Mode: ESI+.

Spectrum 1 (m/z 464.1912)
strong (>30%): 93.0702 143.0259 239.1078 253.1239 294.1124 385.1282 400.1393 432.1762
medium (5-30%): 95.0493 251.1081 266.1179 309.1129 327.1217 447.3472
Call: Low-mass fragments fit 95.0493 C6H7O+, 93.0702 C7H9+. No confident formula. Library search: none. It comes off at 360 s.

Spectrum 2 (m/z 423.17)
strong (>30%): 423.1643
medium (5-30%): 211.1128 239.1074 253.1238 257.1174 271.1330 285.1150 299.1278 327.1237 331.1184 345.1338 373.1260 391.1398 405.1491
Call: Probably not a sample metabolite as such: calcium adduct ion, CaC17H34NO6Cl+. Confidence 0.58. It comes off at 366 s.

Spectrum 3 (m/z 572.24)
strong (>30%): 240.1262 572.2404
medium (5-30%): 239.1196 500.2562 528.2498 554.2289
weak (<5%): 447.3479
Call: No confident formula. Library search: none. It comes off at 367 s.

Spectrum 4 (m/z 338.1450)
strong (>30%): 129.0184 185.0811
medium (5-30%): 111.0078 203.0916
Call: Low-mass fragments fit 129.0184 C5H5O4+, 111.0078 C5H3O3+. No confident formula. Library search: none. It comes off at 371 s.

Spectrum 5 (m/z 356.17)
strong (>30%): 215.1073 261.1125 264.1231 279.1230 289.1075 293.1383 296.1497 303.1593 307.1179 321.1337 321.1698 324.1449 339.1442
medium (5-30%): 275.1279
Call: No confident formula. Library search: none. It comes off at 373 s.

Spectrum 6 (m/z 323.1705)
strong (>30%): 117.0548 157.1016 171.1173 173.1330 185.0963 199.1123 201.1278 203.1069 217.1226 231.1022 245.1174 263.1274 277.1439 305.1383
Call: Low-mass fragments fit 117.0548 C5H9O3+. No confident formula. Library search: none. It comes off at 375 s.

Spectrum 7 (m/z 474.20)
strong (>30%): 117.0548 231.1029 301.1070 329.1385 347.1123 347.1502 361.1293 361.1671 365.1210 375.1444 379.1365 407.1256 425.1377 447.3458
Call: Low-mass fragments fit 117.0548 C5H9O3+. No confident formula. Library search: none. It comes off at 394 s.

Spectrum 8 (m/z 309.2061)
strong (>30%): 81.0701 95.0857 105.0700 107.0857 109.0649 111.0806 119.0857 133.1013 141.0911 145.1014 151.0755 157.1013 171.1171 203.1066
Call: Low-mass fragments fit 151.0755 C9H11O2+, 145.1014 C11H13+, 141.0911 C8H13O2+, 133.1013 C10H13+, 119.0857 C9H11+, 111.0806 C7H11O+, 109.0649 C7H9O+, 107.0857 C8H11+, 105.0700 C8H9+, 95.0857 C7H11+, 81.0701 C6H9+. No confident formula. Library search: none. It comes off at 394 s.

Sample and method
Source given for the study: environmental samples
Instrument: Q Exactive
Preparation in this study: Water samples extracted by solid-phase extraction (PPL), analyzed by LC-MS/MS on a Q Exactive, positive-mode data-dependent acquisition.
Extract: solid-phase extraction (PPL)
Setting: coral reef, Moorea
Material: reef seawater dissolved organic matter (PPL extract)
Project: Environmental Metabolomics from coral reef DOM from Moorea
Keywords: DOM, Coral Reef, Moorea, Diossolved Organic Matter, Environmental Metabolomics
